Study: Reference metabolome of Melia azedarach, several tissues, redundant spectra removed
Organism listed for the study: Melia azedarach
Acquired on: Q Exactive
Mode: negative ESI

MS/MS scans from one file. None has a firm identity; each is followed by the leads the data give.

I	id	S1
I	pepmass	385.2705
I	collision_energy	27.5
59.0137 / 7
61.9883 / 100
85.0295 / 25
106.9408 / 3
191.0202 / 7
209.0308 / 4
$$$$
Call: Best ion formula, uncertain: C20H37N2O5-.
Annotated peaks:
85.0295: C4H5O2-
59.0137: C2H3O2-

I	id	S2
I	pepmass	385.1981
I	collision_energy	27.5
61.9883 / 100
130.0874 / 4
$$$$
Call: Best ion formula, uncertain: C18H29N2O7-.
Annotated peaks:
130.0874: C6H12NO2-

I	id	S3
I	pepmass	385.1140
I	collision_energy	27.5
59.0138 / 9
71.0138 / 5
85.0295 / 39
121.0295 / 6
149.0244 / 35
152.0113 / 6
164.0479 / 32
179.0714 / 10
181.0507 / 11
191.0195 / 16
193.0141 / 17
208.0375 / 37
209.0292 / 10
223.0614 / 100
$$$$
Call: [M-H]- of C17H22O10; a weak lead is Sinapoylhexoside, COc1cc(C=CC(=O)OC2OC(CO)C(O)C(O)C2O)cc(OC)c1O or something close to it.
Annotated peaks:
223.0614: C11H11O5-
208.0375: C10H8O5-•
193.0141: C9H5O5-
191.0195: C6H7O7-
181.0507: C9H9O4-
179.0714: C10H11O3-
164.0479: C9H8O3-•
149.0244: C8H5O3-
121.0295: C7H5O2-
85.0295: C4H5O2-
71.0138: C3H3O2-
59.0138: C2H3O2-

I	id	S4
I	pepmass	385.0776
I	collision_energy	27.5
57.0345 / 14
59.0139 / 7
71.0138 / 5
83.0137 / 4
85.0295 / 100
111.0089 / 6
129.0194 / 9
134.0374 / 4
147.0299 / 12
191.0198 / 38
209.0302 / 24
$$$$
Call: Likely O-Feruloylgalactaric acid, COc1cc(C=CC(=O)OC(C(=O)O)C(O)C(O)C(O)C(=O)O)ccc1O (C16H18O11, [M-H]-). Likely class: Organooxygen compounds.
Candidates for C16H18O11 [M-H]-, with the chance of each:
O-Feruloylgalactaric acid, COc1cc(C=CC(=O)OC(C(=O)O)C(O)C(O)C(O)C(=O)O)ccc1O 0.82
none of these 0.18
Annotated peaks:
209.0302: C6H9O8- (piece *OC(C(=O)O)C(O)C(O)C(O)C(=O)O)
191.0198: C6H7O7- (piece *C(C(=O)O)C(O)C(O)C(O)C(=O)O)
147.0299: C5H7O5-
129.0194: C5H5O4-
111.0089: C5H3O3-
85.0295: C4H5O2-
83.0137: C4H3O2-
71.0138: C3H3O2-
59.0139: C2H3O2- acetate or sugar cross-ring ion
57.0345: C3H5O-

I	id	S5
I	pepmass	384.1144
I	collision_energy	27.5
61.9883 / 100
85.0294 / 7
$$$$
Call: Small ions: 85.0294 C4H5O2-. Tentative formulas, best first: C13H22NO12- (100% of fragment height).

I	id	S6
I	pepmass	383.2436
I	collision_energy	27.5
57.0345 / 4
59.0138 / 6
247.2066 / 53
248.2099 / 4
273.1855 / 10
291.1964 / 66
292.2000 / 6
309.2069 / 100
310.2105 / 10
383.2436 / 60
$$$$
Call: Composition C21H35O6-; not identified further.
Annotated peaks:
383.2436: C21H35O6- (precursor)
291.1964: C18H27O3- (loss of C3H8O3)
247.2066: C17H27O-
59.0138: C2H3O2-
57.0345: C3H5O-

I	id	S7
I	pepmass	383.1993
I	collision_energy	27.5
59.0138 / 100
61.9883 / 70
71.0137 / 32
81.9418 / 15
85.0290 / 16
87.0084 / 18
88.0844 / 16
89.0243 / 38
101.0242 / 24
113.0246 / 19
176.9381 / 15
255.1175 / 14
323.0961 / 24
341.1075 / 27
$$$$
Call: Small ions: 113.0246 C5H5O3-, 101.0242 C4H5O3-, 89.0243 C3H5O3-, 71.0137 C3H3O2-, 59.0138 C2H3O2-. Commonly read as 113.0246 (hexuronic acid or hexose fragment), 89.0243 (lactate), though other structures fit.

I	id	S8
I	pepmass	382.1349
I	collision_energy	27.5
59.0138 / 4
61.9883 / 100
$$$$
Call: Best ion formula, uncertain: C14H24NO11-.
